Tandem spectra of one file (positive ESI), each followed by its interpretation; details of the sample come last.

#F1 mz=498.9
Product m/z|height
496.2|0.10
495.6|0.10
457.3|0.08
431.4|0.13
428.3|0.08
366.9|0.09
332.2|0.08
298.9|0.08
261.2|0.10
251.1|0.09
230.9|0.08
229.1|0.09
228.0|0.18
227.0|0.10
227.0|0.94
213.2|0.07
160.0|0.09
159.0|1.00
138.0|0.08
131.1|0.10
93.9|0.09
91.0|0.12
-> Likely inorganic or metal-containing ion. A better scan would help confirm this. Retention 11.3 min.

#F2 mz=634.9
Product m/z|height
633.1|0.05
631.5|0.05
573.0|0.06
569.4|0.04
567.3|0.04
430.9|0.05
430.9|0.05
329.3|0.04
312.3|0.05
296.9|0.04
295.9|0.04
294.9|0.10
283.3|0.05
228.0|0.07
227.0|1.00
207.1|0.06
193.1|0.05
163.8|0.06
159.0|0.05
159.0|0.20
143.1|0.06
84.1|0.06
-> Likely inorganic or metal-containing ion. A better scan would help confirm this. Retention 11.4 min.

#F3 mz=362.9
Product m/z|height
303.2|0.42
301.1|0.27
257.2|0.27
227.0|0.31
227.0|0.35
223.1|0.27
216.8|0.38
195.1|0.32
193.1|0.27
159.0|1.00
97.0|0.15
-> Likely inorganic or metal-containing ion. A better scan would help confirm this. Retention 11.5 min.

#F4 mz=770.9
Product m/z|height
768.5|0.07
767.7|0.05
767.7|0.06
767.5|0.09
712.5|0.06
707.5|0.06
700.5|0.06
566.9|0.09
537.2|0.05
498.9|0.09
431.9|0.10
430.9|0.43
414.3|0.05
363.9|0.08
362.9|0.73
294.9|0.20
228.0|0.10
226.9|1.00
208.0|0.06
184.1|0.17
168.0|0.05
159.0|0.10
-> Reads as salt cluster ion (C11H7O18F6Na10+). A better scan would help confirm this. Retention 11.5 min.

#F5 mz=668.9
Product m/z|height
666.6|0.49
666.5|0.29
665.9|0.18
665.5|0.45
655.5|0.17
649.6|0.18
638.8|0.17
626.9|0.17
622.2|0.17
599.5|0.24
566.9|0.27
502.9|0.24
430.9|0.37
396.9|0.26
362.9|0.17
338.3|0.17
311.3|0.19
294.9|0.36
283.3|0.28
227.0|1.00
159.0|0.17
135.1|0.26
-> Likely inorganic or metal-containing ion. Retention 11.6 min.

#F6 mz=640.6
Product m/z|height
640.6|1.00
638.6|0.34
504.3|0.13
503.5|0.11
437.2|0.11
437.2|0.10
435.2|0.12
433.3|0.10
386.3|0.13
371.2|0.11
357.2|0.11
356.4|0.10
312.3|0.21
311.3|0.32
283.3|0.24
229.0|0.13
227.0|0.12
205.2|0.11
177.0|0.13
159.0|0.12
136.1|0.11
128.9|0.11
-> Ion formula probably C40H82NO4+. Retention 12.0 min.

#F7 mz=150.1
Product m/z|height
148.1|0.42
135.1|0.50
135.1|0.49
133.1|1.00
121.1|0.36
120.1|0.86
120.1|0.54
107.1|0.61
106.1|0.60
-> Ion formula probably C10H16N+. Retention 12.2 min.

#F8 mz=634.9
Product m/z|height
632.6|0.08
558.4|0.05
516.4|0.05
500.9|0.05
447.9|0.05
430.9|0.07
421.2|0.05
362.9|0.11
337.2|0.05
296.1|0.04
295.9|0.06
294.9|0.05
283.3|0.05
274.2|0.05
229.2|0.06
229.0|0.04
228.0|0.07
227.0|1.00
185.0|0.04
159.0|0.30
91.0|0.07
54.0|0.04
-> Likely inorganic or metal-containing ion. A better scan would help confirm this. Retention 12.4 min.

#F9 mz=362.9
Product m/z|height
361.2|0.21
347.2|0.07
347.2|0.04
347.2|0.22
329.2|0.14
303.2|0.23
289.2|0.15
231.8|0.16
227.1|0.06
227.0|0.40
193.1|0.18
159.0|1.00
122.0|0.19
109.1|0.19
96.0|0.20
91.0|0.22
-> Likely inorganic or metal-containing ion. A better scan would help confirm this. Retention 12.5 min.

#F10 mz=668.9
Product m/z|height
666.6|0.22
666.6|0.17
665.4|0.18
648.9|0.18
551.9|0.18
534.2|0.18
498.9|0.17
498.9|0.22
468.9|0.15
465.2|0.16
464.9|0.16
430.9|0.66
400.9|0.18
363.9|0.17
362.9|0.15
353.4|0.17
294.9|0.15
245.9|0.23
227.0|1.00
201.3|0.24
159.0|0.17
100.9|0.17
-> Likely inorganic or metal-containing ion. Retention 12.7 min.

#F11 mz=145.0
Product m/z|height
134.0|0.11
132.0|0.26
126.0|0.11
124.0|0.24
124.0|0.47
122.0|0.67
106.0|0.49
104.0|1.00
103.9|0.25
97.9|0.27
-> Likely inorganic or metal-containing ion. Retention 12.8 min.

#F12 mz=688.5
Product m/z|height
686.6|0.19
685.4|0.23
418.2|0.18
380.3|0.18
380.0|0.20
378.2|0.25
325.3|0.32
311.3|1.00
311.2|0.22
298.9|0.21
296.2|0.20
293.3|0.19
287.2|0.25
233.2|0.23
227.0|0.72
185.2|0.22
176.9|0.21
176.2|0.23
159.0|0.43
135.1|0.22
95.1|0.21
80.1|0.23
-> C38H75NO7P+; most likely C38H74NO7P as [M+H]+. No structure assigned. Retention 13.1 min.

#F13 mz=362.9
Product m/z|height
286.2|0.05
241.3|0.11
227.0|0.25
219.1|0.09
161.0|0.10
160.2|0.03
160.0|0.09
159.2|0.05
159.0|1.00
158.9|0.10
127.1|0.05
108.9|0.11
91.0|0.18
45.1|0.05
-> Likely inorganic or metal-containing ion. Retention 13.2 min.

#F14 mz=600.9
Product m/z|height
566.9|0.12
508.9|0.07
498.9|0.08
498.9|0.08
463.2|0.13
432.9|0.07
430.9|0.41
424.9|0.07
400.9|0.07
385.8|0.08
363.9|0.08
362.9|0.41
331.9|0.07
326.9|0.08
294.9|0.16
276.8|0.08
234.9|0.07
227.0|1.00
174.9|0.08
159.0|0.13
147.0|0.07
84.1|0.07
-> Likely inorganic or metal-containing ion. Retention 13.2 min.

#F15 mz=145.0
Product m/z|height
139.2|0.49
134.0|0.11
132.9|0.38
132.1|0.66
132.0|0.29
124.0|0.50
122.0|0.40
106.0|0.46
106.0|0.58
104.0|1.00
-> Likely inorganic or metal-containing ion. Retention 13.3 min.

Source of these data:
Species named by the depositors: Bryozoan and Tunicates
Acquired on: maXis
Preparation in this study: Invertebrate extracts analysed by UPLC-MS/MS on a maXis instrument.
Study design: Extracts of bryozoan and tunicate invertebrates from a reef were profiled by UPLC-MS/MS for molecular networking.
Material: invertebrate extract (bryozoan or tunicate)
Method: UPLC-MS/MS, maXis
Dataset: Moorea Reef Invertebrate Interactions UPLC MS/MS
